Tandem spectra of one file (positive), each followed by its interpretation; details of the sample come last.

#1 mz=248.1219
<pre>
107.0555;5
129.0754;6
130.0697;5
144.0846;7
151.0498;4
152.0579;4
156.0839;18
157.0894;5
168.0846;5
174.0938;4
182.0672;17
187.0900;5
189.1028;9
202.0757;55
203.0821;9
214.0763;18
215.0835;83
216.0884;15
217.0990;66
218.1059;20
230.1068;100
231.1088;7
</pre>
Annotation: Reads as metal adduct ion. Eluted at 165 s.

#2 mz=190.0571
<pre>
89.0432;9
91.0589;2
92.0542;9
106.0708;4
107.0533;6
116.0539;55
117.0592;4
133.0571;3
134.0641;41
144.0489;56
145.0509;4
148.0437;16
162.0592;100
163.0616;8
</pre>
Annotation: Reads as aluminium adduct ion (AlC10H11O2+). Eluted at 174 s.

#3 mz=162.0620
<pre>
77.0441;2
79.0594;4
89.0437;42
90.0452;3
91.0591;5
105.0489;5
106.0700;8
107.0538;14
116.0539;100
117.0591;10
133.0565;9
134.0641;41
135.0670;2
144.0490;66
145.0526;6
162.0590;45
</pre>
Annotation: Likely formula C6H11NO2S ([M+H]+, ion C6H12NO2S+). Eluted at 175 s.
Annotated peaks: 162.0590 C6H12NO2S+ precursor; 144.0490 C6H10NOS+ (loss of H2O); 134.0641 C5H12NOS+ (loss of CO); 116.0539 C5H10NS+ (loss of CH2O2); 107.0538 C4H11OS+ (loss of C2HNO); 106.0700 C4H12NS+ (loss of C2O2); 91.0591 C4H11S+ (loss of C2HNO2); 89.0437 C4H9S+ (loss of C2H3NO2)

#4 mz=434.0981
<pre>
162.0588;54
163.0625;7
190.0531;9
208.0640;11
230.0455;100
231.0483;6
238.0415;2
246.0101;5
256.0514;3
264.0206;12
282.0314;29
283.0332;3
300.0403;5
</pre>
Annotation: Formula candidates: C15H21N3O10P+ 0.33. Eluted at 177 s.

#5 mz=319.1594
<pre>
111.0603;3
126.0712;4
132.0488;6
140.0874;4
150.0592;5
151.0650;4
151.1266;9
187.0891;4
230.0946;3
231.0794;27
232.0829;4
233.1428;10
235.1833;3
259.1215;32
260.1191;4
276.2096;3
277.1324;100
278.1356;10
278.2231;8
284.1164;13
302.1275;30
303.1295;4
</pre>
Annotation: Reads as metal adduct ion. Eluted at 179 s.

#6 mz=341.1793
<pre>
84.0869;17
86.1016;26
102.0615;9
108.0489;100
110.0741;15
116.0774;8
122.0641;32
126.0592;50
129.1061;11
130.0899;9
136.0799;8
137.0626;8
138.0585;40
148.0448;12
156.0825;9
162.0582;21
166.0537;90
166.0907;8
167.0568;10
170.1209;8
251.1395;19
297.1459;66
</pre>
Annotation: Unknown. Eluted at 188 s.

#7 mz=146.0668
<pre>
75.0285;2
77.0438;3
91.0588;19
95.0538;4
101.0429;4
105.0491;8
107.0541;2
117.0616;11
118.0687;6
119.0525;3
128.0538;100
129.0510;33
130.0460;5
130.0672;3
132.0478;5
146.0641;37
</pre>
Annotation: Likely formula C6H11NOS ([M+H]+, ion C6H12NOS+). Eluted at 195 s.
Annotated peaks: 146.0641 C6H12NOS+ precursor; 132.0478 C5H10NOS+ (loss of CH2); 128.0538 C6H10NS+ (loss of H2O); 118.0687 C5H12NS+ (loss of CO); 91.0588 C4H11S+ (loss of C2HNO)

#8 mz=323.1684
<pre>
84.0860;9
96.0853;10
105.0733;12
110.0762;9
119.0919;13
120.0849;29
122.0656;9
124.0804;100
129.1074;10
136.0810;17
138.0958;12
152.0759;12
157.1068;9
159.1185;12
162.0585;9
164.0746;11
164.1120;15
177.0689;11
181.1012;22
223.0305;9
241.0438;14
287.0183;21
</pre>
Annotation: Unknown. Eluted at 203 s.

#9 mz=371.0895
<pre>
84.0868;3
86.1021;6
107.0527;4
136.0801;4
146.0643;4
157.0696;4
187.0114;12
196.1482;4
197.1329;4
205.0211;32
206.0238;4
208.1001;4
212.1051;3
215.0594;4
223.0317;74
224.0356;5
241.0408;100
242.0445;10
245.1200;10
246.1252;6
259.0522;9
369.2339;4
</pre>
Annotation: Formula candidates: C16H17F2N2O4S+ 0.22. Eluted at 207 s.

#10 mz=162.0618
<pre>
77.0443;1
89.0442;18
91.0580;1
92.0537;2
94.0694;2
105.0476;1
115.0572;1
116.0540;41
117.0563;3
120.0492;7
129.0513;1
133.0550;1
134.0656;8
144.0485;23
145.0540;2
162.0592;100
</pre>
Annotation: Likely formula C6H11NO2S ([M+H]+, ion C6H12NO2S+). Eluted at 211 s.
Annotated peaks: 162.0592 C6H12NO2S+ precursor; 144.0485 C6H10NOS+ (loss of H2O); 134.0656 C5H12NOS+ (loss of CO); 120.0492 C4H10NOS+ (loss of C2H2O); 116.0540 C5H10NS+ (loss of CH2O2); 92.0537 C3H10NS+ (loss of C3H2O2)

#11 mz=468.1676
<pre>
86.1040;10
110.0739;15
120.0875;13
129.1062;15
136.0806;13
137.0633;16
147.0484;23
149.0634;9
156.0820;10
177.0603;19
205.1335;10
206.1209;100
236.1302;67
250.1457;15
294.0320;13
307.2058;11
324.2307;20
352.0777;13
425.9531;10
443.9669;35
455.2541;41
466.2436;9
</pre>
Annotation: Unknown. Eluted at 218 s.

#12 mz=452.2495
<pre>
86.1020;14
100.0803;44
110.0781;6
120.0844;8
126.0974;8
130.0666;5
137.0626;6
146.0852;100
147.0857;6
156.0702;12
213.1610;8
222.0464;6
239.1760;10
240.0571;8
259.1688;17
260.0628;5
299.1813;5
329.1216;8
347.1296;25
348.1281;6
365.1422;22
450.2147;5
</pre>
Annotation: Ion formula probably C20H38NO10+. The call may need more than this one scan. Much of the strong signal is not assigned to this ion. Eluted at 221 s.

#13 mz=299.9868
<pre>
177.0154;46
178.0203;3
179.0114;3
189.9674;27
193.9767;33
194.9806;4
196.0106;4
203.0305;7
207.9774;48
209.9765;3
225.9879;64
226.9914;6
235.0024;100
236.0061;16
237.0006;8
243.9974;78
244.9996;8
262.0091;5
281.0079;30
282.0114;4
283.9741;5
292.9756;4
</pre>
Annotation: Reads as metal adduct ion. Eluted at 242 s.

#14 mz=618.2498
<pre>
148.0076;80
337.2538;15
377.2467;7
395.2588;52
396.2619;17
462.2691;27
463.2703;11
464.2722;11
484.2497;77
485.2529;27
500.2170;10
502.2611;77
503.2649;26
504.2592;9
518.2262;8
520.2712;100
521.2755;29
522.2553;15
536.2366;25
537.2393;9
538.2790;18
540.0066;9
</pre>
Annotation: Ion formula probably C26H46NNaO10PS+. Eluted at 255 s.
Annotated peaks: 148.0076 C4H6NO3S+
Structure candidates for C26H46NO10PS [M+Na]+, most likely first: CC(CCC(=O)NCCS(=O)(=O)O)C1CCC2C3C(O)CC4CC(OP(=O)(O)O)CCC4(C)C3CC(O)C12C (0.15); something else (0.85)

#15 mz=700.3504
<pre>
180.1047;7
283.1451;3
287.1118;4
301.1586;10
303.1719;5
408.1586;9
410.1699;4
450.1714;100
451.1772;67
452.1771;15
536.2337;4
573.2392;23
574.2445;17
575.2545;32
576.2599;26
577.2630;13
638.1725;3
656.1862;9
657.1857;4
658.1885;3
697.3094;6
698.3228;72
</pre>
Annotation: Not annotated. Eluted at 262 s.

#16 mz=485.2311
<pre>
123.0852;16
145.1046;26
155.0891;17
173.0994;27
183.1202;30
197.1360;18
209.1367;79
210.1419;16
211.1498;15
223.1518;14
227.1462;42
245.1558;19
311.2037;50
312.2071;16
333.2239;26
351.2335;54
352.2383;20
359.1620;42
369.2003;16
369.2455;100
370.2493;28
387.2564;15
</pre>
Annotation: Ion formula probably C24H38O8P+. Much of the strong signal is not assigned to this ion. Eluted at 276 s.

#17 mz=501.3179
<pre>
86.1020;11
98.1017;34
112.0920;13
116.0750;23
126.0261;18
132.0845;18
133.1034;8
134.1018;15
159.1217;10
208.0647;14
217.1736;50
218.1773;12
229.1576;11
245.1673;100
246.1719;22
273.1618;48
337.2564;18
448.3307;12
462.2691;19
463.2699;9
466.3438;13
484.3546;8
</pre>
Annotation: Formula candidates: C29H45N2O3S+ 0.08. Eluted at 281 s.

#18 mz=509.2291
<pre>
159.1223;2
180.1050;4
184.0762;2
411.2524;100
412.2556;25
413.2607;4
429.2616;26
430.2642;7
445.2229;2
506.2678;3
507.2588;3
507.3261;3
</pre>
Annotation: Neutral losses: HPO3 to 429.2616, H3PO4 to 411.2524. Eluted at 287 s.

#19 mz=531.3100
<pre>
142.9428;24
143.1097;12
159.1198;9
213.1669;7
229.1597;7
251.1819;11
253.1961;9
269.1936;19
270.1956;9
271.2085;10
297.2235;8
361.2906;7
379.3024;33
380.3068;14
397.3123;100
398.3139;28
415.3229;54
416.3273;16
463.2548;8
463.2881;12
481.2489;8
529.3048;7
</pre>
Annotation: Ion formula probably C27H48O8P+. This scan alone may not settle the call. Eluted at 289 s.

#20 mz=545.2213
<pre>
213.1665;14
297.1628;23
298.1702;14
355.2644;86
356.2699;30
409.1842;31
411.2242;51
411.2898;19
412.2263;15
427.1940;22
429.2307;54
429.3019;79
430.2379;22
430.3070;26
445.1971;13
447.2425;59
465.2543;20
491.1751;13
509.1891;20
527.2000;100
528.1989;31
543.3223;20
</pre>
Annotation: Neutral losses: NH3 to 528.1989, HPO3 to 465.2543, H3PO4 to 447.2425. Eluted at 291 s.

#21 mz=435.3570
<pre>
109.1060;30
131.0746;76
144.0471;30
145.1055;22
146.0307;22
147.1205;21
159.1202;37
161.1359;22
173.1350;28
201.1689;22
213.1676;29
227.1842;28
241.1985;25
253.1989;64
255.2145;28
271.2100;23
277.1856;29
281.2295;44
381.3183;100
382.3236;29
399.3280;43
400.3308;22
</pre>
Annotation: No annotation. Eluted at 294 s.

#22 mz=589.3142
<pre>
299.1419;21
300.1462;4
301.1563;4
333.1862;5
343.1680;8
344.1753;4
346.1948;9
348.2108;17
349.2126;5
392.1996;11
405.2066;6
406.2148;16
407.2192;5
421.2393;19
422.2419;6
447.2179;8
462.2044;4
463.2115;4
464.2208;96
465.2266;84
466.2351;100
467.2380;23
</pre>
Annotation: Formula candidates: C31H45N2O9+ 0.19. Eluted at 296 s.

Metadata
Source: Mus musculus
MS platform: impact
This injection: method: LC-MS C18 positive ESI, maXis Impact; infection phase: post; treatment: Trypanosoma cruzi infection (CL+Luc); latitude and longitude as deposited: 32.84 N, 117.26 W; extract: 50% methanol; time: day 49 post-infection; health: Chagas disease (infected); material: feces
Keywords: Chagas, fecal, Trypanosoma cruzi
Repository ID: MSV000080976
